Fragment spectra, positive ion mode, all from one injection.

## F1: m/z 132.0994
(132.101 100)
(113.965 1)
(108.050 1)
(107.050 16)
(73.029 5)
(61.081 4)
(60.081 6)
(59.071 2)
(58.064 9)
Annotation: Likely formula C6H13NO2 ([M+H]+, ion C6H14NO2+). Retention 0.1 min.

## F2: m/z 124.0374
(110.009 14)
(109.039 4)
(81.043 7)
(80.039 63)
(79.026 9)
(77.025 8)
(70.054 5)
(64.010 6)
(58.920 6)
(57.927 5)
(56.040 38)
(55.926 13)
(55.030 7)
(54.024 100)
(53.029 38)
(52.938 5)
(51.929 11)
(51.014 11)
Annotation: Tentative composition C4H7NNaO2+. Possibly formed in the source. Much of the strong signal is not assigned to this ion. Retention 0.5 min.

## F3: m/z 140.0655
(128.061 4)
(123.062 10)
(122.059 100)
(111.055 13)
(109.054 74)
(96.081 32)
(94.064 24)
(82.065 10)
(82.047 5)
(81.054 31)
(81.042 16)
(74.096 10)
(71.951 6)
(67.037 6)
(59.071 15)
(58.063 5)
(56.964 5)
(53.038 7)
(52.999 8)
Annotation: Not annotated. Retention 0.4 min.

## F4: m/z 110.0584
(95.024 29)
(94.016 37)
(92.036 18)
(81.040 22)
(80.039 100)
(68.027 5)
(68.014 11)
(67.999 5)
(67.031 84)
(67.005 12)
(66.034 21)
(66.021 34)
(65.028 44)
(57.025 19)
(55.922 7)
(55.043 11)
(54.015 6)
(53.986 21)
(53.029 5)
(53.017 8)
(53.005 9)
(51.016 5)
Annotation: Ion formula C6H8NO+; adduct and structure open. A better scan would help confirm this. Much of the strong signal is not assigned to this ion. Retention 0.4 min.

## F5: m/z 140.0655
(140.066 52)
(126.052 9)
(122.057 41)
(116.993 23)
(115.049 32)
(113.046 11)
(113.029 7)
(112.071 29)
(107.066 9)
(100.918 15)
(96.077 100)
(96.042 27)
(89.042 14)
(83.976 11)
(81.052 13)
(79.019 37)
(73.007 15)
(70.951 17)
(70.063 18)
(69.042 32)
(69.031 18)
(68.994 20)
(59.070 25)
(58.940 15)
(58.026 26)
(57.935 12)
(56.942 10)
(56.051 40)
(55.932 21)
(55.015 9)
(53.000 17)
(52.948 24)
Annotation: Precursor loses CO to 112.071, CO2 to 96.077. Retention 0.5 min.

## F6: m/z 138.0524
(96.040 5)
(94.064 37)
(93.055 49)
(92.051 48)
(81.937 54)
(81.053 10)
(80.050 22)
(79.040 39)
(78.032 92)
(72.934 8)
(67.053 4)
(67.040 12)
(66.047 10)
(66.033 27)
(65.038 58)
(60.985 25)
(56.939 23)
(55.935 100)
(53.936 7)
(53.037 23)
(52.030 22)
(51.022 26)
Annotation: Precursor loses C2H4O2 to 78.032. Retention 0.1 min.

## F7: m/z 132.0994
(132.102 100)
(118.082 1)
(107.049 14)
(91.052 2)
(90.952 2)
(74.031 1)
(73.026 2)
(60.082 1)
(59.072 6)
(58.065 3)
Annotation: Precursor loses C3H9N to 73.026. Fragments with one fitting formula: 58.065 C3H8N+. Retention 0.2 min.

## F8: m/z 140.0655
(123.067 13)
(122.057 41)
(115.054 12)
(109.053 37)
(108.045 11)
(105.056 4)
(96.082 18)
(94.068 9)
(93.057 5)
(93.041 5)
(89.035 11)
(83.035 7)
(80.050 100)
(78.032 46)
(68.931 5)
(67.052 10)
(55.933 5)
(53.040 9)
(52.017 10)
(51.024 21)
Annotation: Unassigned. Retention 0.4 min.

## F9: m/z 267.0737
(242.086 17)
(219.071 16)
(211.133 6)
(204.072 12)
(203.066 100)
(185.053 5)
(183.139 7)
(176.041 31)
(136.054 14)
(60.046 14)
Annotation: Tentative composition C10H16N2NaO3S+. A better scan would help confirm this. Confidence 0.62. Retention 0.4 min.
Candidates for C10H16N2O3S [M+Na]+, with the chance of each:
0.22 Cyclo(L-Pro-OMet), C[S+]([O-])CCC1NC(=O)C2CCCN2C1=O
0.78 none of these
Annotated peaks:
219.071 = C9H12N2NaO3+ (loss of CH4S)
203.066 = C10H12NaO3+ (loss of H4N2S)

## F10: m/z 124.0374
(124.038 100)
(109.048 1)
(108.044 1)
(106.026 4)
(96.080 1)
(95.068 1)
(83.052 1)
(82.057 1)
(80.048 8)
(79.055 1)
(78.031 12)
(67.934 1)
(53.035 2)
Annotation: Precursor loses CO2 to 80.048, CH2O2 to 78.031. Retention 0.5 min.

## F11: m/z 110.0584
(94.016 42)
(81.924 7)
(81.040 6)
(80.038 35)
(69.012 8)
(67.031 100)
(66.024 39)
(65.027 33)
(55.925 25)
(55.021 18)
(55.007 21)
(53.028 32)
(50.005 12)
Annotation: Ion formula C6H8NO+; adduct and structure open. A better scan would help confirm this. Much of the strong signal is not assigned to this ion. Retention 0.4 min.

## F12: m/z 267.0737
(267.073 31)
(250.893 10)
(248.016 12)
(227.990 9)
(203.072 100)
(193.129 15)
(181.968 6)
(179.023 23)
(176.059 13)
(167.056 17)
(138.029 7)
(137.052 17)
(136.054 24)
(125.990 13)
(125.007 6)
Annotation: Tentative composition C10H16N2NaO3S+. A better scan would help confirm this. Confidence 0.59. Retention 0.4 min.
Candidates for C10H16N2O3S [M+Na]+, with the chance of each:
0.22 Cyclo(L-Pro-OMet), C[S+]([O-])CCC1NC(=O)C2CCCN2C1=O
0.78 none of these
Annotated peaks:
267.073 = C10H16N2NaO3S+ precursor
179.023 = C6H8N2NaOS+ (loss of C4H8O2)
125.007 = C6H5OS+ (loss of C4H11N2NaO2)

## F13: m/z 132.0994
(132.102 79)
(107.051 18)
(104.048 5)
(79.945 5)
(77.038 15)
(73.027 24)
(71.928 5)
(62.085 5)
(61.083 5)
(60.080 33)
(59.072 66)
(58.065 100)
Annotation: Precursor loses C3H9N to 73.027. Fragments with one fitting formula: 73.027 C3H5O2+, 60.080 C3H10N+, 58.065 C3H8N+. Retention 0.1 min.

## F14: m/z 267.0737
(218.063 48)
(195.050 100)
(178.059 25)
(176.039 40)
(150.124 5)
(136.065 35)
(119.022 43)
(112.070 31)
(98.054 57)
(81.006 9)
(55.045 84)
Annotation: Tentative composition C10H16N2NaO3S+. A better scan would help confirm this. Much of the strong signal is not assigned to this ion. Retention 0.4 min.

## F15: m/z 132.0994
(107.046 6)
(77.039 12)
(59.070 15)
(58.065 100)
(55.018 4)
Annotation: Fragments with one fitting formula: 58.065 C3H8N+. Retention 0.2 min.

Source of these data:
Organism or sample type: Antarctic bacteria
Mass spectrometer: Agilent QTOF
This injection: treatment: untreated control; medium: ISP2
Project: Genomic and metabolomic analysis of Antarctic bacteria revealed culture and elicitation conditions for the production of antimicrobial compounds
Keywords: Metabolome, Antarctic, Bacteria
